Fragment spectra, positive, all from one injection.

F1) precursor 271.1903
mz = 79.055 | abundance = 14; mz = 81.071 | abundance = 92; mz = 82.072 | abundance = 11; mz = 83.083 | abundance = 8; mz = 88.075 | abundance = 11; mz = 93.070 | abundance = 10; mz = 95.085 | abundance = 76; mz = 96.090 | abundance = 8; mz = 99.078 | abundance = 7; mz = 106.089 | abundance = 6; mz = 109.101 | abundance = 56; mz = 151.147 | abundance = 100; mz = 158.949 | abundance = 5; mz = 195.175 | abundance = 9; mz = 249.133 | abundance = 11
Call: Tentative composition C15H27O4+. A better scan would help confirm this. Confidence 0.79. Retention time: 3.9 min.
Annotated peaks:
- 79.055 C6H7+
- 93.070 C7H9+
- 95.085 C7H11+
- 109.101 C8H13+
- 151.147 C11H19+

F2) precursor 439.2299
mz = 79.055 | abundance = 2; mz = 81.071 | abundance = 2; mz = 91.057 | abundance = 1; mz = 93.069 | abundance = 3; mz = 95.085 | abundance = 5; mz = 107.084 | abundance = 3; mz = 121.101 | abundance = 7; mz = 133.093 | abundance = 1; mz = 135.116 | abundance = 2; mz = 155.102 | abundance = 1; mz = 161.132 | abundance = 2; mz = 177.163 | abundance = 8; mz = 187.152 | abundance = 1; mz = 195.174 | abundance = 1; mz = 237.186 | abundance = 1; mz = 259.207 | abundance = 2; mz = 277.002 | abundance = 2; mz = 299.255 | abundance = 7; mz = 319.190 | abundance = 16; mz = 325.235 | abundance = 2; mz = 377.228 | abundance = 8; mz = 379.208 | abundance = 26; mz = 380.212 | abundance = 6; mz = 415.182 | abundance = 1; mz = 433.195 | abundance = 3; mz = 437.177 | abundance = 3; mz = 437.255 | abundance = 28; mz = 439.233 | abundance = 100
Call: Mass differences fit C2H4O2 to 379.208. Low-mass fragments fit 161.132 C12H17+, 121.101 C9H13+, 95.085 C7H11+, 93.069 C7H9+, 79.055 C6H7+. No formula scored well. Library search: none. Retention time: 3.9 min.

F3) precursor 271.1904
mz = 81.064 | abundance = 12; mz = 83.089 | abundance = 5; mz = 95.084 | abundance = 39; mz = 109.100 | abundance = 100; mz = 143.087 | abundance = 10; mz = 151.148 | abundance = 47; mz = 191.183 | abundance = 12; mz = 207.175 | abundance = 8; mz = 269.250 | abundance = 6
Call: The ion is C15H27O4+. A better scan would help confirm this. Retention time: 3.9 min.

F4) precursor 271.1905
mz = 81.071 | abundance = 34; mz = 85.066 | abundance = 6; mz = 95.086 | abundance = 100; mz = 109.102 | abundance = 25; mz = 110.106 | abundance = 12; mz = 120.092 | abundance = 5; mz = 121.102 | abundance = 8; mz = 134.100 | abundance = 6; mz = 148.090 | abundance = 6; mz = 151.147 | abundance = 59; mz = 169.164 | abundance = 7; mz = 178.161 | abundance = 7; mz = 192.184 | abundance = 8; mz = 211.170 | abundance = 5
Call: C15H27O4+; most likely C15H26O4 as [M+H]+. No structure assigned. Confidence 0.86. Retention time: 3.9 min.
Annotated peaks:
- 81.071 C6H9+
- 95.086 C7H11+
- 109.102 C8H13+
- 151.147 C11H19+
- 211.170 C13H23O2+

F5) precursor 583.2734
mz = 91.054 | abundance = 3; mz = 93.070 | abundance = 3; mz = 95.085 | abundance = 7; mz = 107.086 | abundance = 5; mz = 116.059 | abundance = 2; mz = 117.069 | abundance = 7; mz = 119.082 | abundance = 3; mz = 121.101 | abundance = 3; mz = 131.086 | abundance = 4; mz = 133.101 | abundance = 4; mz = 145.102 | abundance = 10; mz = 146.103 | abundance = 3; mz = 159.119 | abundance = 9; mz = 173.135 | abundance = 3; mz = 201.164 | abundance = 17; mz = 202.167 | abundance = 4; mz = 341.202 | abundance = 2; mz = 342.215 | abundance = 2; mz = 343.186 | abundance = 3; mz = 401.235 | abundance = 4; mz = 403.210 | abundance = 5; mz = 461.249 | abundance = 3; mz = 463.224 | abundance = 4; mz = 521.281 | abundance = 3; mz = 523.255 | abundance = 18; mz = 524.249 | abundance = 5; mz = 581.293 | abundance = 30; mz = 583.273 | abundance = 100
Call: Tentative composition C27H44NaO12+. A better scan would help confirm this. Confidence 0.83. Retention time: 3.7 min.
Annotated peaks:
- 91.054 C7H7+
- 93.070 C7H9+
- 95.085 C7H11+
- 107.086 C8H11+
- 117.069 C9H9+
- 121.101 C9H13+
- 131.086 C10H11+
- 133.101 C10H13+
- 145.102 C11H13+
- 201.164 C15H21+
- 343.186 C19H28NaO4+
- 401.235 C17H37O10+
- 403.210 C21H32NaO6+
- 461.249 C24H38NaO7+
- 523.255 C27H39O10+
- 583.273 precursor

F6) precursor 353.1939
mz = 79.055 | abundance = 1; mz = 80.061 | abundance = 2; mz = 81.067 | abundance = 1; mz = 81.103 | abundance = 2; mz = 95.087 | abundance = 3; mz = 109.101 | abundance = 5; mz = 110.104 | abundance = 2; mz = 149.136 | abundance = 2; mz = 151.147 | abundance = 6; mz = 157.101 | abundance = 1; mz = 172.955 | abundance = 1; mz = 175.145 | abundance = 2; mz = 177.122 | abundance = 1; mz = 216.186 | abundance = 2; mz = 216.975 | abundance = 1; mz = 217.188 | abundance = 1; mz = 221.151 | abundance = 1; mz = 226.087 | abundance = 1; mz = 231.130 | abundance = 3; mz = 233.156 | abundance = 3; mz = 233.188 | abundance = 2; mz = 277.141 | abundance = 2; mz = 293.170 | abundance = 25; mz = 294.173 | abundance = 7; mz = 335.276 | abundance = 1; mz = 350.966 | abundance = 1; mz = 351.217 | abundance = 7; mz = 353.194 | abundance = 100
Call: Tentative composition C17H30NaO6+. A better scan would help confirm this. Confidence 0.84. Retention time: 3.9 min.
Annotated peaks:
- 79.055 C6H7+
- 109.101 C8H13+
- 151.147 C11H19+
- 157.101 C12H13+
- 221.151 C12H22NaO2+
- 233.188 C14H26NaO+
- 293.170 C15H26NaO4+
- 353.194 precursor

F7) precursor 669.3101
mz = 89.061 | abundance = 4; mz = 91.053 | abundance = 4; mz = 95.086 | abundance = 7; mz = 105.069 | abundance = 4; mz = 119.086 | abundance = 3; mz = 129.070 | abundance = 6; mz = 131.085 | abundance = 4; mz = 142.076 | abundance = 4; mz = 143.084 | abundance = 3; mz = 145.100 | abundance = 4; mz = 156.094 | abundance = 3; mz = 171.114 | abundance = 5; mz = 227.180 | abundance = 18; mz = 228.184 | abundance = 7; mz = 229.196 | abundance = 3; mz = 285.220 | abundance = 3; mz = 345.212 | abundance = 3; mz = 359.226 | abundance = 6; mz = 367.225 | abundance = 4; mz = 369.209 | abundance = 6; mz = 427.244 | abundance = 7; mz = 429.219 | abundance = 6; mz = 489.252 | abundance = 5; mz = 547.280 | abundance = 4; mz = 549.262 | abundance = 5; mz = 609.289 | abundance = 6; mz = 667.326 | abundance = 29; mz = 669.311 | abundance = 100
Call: Tentative composition C31H50NaO14+. A better scan would help confirm this. Confidence 0.70. Retention time: 3.8 min.
Annotated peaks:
- 95.086 C7H11+
- 105.069 C8H9+
- 119.086 C9H11+
- 129.070 C10H9+
- 131.085 C10H11+
- 143.084 C11H11+
- 145.100 C11H13+
- 227.180 C17H23+
- 229.196 C17H25+
- 369.209 C16H33O9+
- 427.244 C24H36NaO5+
- 489.252 C20H41O13+
- 549.262 C27H42NaO10+
- 669.311 precursor

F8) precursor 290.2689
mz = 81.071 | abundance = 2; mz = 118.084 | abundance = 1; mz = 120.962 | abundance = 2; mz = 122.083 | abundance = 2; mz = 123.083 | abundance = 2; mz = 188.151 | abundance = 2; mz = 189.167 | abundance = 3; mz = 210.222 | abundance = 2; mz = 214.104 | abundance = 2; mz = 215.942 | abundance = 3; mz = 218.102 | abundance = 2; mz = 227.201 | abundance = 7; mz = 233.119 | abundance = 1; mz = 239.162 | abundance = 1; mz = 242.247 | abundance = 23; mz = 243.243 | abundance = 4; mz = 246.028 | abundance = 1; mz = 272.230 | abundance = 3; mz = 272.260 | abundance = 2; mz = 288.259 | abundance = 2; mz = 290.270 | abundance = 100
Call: Tentative composition C16H36NO3+. Confidence 0.79. Retention time: 3.9 min.
Annotated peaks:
- 210.222 C14H28N+
- 227.201 C14H27O2+
- 242.247 C15H32NO+
- 272.260 C16H34NO2+
- 290.270 precursor

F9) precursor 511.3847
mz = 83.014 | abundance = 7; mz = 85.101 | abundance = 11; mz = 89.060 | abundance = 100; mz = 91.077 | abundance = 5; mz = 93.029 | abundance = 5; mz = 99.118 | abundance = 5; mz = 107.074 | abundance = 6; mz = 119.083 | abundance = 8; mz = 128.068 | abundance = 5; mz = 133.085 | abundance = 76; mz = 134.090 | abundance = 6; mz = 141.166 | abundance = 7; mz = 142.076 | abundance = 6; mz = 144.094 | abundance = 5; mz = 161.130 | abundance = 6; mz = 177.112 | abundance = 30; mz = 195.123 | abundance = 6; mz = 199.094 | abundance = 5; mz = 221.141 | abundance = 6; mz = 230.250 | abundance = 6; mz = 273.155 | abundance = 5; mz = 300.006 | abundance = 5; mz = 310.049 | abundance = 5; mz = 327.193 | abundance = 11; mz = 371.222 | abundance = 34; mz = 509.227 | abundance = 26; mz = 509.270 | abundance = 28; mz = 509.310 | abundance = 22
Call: Tentatively CCCCCCCCCCOCCOCCOCCOCCOCCOCCOCCOCCO or a related isomer (C26H54O9, [M+H]+). Class: Organooxygen compounds. A better scan would help confirm this. Confidence 0.52. Retention time: 4.0 min.
Candidates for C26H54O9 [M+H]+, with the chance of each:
- CCCCCCCCCCOCCOCCOCCOCCOCCOCCOCCOCCO: 52%
- none of these: 48%
Annotated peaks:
- 85.101 C6H13+
- 89.060 C4H9O2+
- 133.085 C6H13O3+
- 177.112 C8H17O4+
- 195.123 C8H19O5+

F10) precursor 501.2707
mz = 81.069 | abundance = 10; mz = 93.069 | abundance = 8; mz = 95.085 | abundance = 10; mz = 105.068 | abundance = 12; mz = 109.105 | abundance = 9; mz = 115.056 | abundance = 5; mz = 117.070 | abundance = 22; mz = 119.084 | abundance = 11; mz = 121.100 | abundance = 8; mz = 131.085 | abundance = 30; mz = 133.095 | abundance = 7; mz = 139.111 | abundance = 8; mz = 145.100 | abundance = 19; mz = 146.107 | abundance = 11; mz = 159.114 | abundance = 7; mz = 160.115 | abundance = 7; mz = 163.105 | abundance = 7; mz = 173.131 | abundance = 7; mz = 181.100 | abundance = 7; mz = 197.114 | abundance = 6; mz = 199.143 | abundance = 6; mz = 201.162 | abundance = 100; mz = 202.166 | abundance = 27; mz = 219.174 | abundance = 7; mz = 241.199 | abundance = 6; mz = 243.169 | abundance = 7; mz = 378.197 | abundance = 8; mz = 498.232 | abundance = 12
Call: Tentative composition C25H41O10+. A better scan would help confirm this. Much of the strong signal is not assigned to this ion. Retention time: 3.8 min.

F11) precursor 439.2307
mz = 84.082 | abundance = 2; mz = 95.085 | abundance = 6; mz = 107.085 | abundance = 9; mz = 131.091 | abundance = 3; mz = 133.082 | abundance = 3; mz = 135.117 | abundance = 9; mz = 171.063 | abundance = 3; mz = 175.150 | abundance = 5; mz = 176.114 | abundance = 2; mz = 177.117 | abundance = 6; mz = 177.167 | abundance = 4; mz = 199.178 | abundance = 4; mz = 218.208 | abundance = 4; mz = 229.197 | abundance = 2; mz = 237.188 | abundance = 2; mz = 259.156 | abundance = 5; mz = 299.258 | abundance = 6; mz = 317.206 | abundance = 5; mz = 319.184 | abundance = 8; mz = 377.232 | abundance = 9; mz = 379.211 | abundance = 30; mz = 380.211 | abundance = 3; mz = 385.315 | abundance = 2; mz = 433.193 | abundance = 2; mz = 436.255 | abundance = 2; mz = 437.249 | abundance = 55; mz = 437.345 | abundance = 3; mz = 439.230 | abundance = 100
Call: Tentative composition C21H36NaO8+. A better scan would help confirm this. Confidence 0.78. Retention time: 3.9 min.
Annotated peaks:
- 95.085 C7H11+
- 107.085 C8H11+
- 135.117 C10H15+
- 171.063 C6H12NaO4+
- 299.258 C18H35O3+
- 377.232 C20H34NaO5+
- 379.211 C21H31O6+
- 439.230 precursor

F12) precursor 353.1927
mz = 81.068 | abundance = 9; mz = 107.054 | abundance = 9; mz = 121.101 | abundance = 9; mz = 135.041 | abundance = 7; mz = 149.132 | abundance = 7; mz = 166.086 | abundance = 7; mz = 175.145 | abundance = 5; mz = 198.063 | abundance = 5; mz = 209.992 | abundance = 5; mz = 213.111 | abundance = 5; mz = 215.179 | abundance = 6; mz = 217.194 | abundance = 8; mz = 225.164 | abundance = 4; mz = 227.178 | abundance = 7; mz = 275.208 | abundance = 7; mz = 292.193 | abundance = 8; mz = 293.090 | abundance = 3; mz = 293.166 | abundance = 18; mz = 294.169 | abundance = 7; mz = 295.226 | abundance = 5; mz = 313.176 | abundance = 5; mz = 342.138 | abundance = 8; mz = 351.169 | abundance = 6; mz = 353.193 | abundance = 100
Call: Tentative composition C17H30NaO6+. A better scan would help confirm this. Retention time: 3.8 min.

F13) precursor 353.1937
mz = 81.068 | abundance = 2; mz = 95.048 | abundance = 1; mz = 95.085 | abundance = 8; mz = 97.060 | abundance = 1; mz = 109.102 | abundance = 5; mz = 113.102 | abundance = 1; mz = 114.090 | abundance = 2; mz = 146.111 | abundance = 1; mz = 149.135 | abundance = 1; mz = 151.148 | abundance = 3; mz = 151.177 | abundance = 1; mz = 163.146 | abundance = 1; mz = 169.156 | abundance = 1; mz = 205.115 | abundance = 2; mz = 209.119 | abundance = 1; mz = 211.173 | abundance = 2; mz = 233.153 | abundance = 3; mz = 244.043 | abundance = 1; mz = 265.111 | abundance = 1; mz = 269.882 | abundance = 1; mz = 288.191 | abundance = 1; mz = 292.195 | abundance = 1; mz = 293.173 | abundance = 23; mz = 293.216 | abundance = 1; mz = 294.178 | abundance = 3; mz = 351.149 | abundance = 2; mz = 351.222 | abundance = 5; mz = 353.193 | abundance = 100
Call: Tentative composition C17H30NaO6+. Confidence 0.85. Retention time: 3.9 min.
Annotated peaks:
- 95.048 C6H7O+
- 95.085 C7H11+
- 151.148 C11H19+
- 233.153 C15H21O2+
- 293.173 C15H26NaO4+
- 353.193 precursor

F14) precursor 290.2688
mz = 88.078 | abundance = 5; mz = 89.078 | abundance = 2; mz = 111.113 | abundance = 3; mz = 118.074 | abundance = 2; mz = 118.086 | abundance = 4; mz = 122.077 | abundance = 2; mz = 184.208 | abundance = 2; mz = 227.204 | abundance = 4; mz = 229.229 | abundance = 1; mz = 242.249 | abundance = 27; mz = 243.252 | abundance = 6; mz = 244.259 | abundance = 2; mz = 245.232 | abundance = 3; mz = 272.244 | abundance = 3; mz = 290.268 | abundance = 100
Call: The ion is C16H36NO3+. A better scan would help confirm this. Confidence 0.95. Retention time: 3.9 min.
Candidates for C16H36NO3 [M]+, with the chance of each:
- dodecyl-hydroxy-bis(2-hydroxyethyl)azanium, CCCCCCCCCCCC[N+](O)(CCO)CCO: 30%
- none of these: 70%
Annotated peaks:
- 118.086 C5H12NO2+
- 242.249 C15H32NO+
- 290.268 precursor

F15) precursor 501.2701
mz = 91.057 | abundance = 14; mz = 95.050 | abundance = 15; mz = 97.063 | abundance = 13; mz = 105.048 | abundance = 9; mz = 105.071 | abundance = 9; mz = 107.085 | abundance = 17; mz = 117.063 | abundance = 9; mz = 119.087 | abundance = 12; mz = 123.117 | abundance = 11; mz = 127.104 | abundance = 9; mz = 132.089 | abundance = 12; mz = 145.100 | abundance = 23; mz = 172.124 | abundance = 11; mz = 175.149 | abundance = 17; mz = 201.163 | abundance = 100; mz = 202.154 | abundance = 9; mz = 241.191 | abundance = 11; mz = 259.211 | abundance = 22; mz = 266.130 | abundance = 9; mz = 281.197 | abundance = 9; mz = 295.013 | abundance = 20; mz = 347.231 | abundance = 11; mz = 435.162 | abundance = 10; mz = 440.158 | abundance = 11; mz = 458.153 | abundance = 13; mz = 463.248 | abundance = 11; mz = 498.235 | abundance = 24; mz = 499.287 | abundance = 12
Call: Tentative composition C25H41O10+. Retention time: 3.8 min.

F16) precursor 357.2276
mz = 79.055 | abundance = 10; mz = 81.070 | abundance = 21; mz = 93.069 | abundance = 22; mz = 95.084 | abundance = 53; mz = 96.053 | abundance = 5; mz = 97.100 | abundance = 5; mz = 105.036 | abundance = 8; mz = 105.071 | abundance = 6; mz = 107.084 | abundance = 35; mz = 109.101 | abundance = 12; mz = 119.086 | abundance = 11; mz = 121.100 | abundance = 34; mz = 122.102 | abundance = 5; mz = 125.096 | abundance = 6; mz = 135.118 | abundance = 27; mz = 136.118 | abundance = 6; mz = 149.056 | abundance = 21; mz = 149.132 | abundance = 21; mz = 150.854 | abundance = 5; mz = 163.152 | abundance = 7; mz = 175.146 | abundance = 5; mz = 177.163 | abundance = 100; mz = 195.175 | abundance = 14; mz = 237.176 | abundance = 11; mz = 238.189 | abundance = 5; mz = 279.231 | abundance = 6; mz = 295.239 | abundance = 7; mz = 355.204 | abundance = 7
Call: C19H33O6+; most likely C19H32O6 as [M+H]+. No structure assigned. A better scan would help confirm this. Confidence 0.92. Retention time: 4.0 min.
Annotated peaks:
- 79.055 C6H7+
- 81.070 C6H9+
- 93.069 C7H9+
- 97.100 C7H13+
- 109.101 C8H13+
- 119.086 C9H11+
- 121.100 C9H13+
- 125.096 C8H13O+
- 135.118 C10H15+
- 149.132 C11H17+
- 177.163 C13H21+
- 279.231 C18H31O2+

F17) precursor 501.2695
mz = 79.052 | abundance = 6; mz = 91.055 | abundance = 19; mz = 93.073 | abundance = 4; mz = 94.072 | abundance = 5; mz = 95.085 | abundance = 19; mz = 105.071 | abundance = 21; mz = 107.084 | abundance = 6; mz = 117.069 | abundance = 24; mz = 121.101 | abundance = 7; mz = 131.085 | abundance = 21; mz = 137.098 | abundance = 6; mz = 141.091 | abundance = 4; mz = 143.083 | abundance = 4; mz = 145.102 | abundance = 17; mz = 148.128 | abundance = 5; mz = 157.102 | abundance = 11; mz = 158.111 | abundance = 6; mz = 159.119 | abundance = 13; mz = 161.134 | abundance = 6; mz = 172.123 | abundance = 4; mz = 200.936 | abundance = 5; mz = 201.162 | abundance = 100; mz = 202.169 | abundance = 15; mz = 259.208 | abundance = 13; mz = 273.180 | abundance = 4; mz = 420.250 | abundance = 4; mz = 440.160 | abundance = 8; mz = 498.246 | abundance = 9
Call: Tentative composition C25H41O10+. A better scan would help confirm this. Retention time: 3.8 min.

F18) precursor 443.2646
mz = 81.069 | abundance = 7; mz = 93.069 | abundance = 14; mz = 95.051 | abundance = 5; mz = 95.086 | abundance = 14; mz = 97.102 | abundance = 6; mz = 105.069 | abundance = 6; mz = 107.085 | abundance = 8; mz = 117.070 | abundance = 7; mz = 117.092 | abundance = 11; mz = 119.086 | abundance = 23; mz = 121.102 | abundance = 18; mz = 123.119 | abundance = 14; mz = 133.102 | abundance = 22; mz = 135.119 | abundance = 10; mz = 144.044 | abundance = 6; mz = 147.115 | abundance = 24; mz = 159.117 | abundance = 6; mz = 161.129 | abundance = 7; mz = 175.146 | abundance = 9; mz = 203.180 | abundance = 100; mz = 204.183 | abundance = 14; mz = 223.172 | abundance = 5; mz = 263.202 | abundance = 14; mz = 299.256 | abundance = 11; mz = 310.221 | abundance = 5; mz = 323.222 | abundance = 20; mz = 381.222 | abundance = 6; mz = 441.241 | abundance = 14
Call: C23H39O8+; most likely C23H38O8 as [M+H]+. No structure assigned. Confidence 0.89. Retention time: 4.0 min.
Annotated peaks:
- 81.069 C6H9+
- 93.069 C7H9+
- 95.086 C7H11+
- 97.102 C7H13+
- 105.069 C8H9+
- 107.085 C8H11+
- 117.070 C9H9+
- 119.086 C9H11+
- 121.102 C9H13+
- 133.102 C10H13+
- 159.117 C12H15+
- 203.180 C15H23+
- 299.256 C18H35O3+
- 323.222 C19H31O4+

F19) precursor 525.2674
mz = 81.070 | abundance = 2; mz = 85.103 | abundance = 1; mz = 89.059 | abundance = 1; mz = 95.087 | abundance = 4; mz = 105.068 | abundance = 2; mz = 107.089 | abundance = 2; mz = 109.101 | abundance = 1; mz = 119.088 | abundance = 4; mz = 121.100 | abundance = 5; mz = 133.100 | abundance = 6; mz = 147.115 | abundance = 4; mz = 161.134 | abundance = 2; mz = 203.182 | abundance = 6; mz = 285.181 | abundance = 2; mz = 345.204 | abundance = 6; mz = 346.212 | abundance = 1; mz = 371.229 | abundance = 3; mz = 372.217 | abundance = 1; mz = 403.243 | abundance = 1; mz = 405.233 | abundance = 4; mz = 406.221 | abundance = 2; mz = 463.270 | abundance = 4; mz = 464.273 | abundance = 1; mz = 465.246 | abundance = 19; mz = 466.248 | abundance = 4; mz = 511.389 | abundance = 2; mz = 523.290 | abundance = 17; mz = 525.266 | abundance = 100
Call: Tentative composition C25H42NaO10+. A better scan would help confirm this. Retention time: 4.0 min.

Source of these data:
Organism or sample type: Homo sapiens
Instrument: maXis
Material: feces (swab extract)
Extract: 90% ethanol
Dataset: AMG 500 09202016
Repository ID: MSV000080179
